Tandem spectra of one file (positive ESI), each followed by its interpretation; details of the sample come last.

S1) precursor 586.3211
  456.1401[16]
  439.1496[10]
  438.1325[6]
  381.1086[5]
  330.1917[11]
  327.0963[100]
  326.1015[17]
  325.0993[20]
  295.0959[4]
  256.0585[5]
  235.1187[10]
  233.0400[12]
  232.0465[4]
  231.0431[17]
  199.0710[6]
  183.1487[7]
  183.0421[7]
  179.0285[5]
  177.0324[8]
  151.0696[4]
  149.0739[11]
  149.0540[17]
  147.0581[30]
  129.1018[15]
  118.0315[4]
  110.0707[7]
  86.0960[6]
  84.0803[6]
Best ion formula, uncertain: C25H44N7O9+. This scan alone may not settle the call. It comes off at 140 s.

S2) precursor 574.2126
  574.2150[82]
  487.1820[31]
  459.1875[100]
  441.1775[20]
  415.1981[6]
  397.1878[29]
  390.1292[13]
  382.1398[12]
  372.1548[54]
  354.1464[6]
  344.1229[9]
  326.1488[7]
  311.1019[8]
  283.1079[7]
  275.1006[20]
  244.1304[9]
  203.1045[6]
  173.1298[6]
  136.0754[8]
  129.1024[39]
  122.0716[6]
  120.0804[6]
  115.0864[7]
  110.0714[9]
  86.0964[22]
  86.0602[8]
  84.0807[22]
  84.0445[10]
Ion C24H33N5NaO10+, likely [M+Na]+ of C24H33N5O10; structure open. This ion alone may not settle the call. It comes off at 126 s.

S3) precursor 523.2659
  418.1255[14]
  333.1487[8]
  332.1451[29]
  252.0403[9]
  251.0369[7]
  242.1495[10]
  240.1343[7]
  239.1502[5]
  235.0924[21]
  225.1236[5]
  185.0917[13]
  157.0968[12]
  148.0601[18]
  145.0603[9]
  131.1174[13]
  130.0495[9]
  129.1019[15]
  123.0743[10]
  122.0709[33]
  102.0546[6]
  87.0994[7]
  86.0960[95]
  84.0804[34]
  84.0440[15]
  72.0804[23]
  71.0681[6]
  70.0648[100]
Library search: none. Formula: undetermined. Low-mass fragments fit 122.0709 C6H8N3+, 86.0960 C5H12N+, 84.0804 C5H10N+, 72.0804 C4H10N+, 70.0648 C4H8N+. Often a marker: 86.0960 (leucine or isoleucine immonium), 84.0804 (lysine or pipecolate immonium), 70.0648 (proline immonium); isomers are possible. It comes off at 132 s.

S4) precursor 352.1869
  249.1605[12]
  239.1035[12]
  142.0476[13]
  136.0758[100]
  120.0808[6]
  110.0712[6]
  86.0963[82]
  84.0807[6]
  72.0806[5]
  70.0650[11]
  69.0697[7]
Main product ions: 249.1605 C14H21N2O2+, 239.1035 C11H15N2O4+, 136.0758 C8H10NO+, 86.0963 C5H12N+, 70.0650 C4H8N+, 69.0697 C5H9+. Tentatively Tyr-Leu-Gly, CC(C)CC(NC(=O)C(N)Cc1ccc(O)cc1)C(=O)NCC(=O)O or a related isomer (C17H25N3O5, [M+H]+). It comes off at 128 s.
Possible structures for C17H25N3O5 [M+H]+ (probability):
  Tyr-Leu-Gly, CC(C)CC(NC(=O)C(N)Cc1ccc(O)cc1)C(=O)NCC(=O)O, p=40%
  Tyr-Ile-Gly, CCC(C)C(NC(=O)C(N)Cc1ccc(O)cc1)C(=O)NCC(=O)O, p=11%
  other, p=49%

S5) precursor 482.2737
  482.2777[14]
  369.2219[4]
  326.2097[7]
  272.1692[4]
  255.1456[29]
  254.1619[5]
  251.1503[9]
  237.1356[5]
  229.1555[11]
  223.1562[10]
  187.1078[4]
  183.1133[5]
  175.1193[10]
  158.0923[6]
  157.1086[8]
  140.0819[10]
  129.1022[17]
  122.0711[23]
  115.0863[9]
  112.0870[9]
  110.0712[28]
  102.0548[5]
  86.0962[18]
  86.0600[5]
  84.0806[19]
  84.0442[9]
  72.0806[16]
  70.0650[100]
Ion C21H36N7O6+, likely [M+H]+ of C21H35N7O6; structure open. It comes off at 144 s.

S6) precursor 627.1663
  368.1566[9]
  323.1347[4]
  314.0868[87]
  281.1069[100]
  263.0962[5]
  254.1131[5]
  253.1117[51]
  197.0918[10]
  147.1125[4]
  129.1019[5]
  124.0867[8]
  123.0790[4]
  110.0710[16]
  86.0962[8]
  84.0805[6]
Possibly a dimer of the ion at 314.0868. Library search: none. Formula: undetermined. Low-mass fragments fit 124.0867 C6H10N3+, 110.0710 C5H8N3+, 86.0962 C5H12N+, 84.0805 C5H10N+. Often a marker: 110.0710 (histidine immonium); isomers are possible. It comes off at 149 s.

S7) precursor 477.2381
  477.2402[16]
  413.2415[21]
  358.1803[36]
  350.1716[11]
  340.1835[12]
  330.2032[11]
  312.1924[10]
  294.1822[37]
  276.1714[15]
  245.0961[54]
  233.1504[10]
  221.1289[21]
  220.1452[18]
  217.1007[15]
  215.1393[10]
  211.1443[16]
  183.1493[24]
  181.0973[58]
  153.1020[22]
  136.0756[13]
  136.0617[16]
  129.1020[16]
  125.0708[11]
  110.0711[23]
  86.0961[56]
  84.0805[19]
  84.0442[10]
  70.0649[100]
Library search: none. Formula candidates: C28H33N2O5+ (91% of fragment height). Under C28H33N2O5+: main product ions: 358.1803 C24H24NO2+, 245.0961 C18H13O+, 183.1493 C10H19N2O+, 181.0973 C9H13N2O2+, 86.0961 C5H12N+, 70.0649 C4H8N+. It comes off at 138 s.

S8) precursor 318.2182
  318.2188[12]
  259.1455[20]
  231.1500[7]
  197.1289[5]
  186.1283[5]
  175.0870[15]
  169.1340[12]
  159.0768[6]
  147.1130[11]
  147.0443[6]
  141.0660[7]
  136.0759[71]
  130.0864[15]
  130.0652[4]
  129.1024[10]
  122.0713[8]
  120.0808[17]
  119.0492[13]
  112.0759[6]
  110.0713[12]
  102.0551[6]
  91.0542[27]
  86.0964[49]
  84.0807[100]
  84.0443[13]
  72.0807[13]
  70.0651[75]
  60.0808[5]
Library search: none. Formula candidates: C18H28N3O2+ (95% of fragment height). If right, neutral C18H27N3O2, [M+H]+. Under C18H28N3O2+: main product ions: 136.0759 C8H10NO+, 86.0964 C5H12N+, 84.0807 C5H10N+, 70.0651 C4H8N+. It comes off at 133 s.

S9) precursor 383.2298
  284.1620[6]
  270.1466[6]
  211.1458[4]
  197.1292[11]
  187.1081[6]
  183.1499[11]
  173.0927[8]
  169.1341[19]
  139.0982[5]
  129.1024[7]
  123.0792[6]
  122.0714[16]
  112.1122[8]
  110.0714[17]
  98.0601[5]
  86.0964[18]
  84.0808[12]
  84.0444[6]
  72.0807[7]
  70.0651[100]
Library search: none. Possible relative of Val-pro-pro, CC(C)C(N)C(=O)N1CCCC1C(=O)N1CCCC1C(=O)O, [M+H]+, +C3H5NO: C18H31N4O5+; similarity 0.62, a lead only. Formula candidates: C18H31N4O5+ (97% of fragment height). Low-mass fragments fit 169.1341 C9H17N2O+, 110.0714 C5H8N3+, 86.0964 C5H12N+, 84.0808 C5H10N+, 70.0651 C4H8N+. Often a marker: 110.0714 (histidine immonium), 86.0964 (leucine or isoleucine immonium), 70.0651 (proline immonium); isomers are possible. It comes off at 135 s.

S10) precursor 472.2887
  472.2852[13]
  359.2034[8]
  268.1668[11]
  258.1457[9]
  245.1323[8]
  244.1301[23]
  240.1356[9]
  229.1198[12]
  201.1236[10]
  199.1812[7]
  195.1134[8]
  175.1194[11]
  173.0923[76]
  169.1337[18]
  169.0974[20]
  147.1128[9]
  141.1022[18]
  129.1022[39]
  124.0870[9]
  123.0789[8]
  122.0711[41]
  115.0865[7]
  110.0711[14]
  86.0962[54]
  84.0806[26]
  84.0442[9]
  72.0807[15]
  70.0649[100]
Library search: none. Formula: undetermined. Low-mass fragments fit 173.0923 C7H13N2O3+, 129.1022 C6H13N2O+, 122.0711 C6H8N3+, 86.0962 C5H12N+, 70.0649 C4H8N+. Often a marker: 86.0962 (leucine or isoleucine immonium), 70.0649 (proline immonium); isomers are possible. It comes off at 137 s.

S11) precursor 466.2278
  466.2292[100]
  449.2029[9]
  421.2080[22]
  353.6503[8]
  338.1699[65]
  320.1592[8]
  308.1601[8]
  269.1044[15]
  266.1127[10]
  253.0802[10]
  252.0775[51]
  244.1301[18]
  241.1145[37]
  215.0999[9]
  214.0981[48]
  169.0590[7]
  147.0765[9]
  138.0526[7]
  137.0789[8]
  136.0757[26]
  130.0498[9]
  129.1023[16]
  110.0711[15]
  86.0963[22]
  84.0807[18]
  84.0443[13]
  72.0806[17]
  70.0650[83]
Ion C19H33N5NaO7+, likely [M+Na]+ of C19H33N5O7; structure open. This scan alone may not settle the call. It comes off at 147 s.

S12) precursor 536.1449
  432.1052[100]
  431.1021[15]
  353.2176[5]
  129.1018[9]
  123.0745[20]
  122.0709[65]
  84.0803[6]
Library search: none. Formula: undetermined. Low-mass fragments fit 122.0709 C6H8N3+, 84.0803 C5H10N+. It comes off at 122 s.

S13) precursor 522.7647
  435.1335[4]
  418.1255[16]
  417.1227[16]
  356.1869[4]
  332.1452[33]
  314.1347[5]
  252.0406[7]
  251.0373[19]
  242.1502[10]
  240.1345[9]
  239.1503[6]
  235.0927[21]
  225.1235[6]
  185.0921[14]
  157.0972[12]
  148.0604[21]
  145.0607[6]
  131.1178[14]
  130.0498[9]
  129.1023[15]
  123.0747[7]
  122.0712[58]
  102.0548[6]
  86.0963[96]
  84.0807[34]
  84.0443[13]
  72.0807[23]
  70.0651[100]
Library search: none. Formula: undetermined. Low-mass fragments fit 122.0712 C6H8N3+, 86.0963 C5H12N+, 84.0807 C5H10N+, 72.0807 C4H10N+, 70.0651 C4H8N+. Often a marker: 86.0963 (leucine or isoleucine immonium), 84.0807 (lysine or pipecolate immonium), 70.0651 (proline immonium); isomers are possible. It comes off at 132 s.

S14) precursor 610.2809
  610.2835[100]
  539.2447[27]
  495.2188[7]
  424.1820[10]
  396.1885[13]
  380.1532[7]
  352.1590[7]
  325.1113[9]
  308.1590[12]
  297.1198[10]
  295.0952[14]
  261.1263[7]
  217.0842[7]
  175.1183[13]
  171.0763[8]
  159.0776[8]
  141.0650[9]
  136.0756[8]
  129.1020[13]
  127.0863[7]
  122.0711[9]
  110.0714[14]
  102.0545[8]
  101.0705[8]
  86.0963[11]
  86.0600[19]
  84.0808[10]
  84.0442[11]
Ion C24H41N7NaO10+, likely [M+Na]+ of C24H41N7O10; structure open. This scan alone may not settle the call. It comes off at 127 s.

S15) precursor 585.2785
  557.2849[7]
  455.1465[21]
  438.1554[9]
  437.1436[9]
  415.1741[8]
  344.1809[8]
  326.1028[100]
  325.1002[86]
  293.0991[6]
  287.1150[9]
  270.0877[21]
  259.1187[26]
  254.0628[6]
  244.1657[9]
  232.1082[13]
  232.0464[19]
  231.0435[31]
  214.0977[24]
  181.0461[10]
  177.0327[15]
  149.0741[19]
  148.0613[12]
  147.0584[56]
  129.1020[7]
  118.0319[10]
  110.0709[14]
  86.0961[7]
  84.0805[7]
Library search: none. Formula: undetermined. Low-mass fragments fit 110.0709 C5H8N3+, 86.0961 C5H12N+, 84.0805 C5H10N+. It comes off at 139 s.

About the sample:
Species: Escherichia coli
MS platform: Orbitrap ID-X
Study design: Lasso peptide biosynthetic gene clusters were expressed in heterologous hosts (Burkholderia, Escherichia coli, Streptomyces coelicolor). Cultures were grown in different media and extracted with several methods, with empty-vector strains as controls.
Sample metadata: extract: XAD resin; method: Orbitrap ID-X LC-MS/MS
Study: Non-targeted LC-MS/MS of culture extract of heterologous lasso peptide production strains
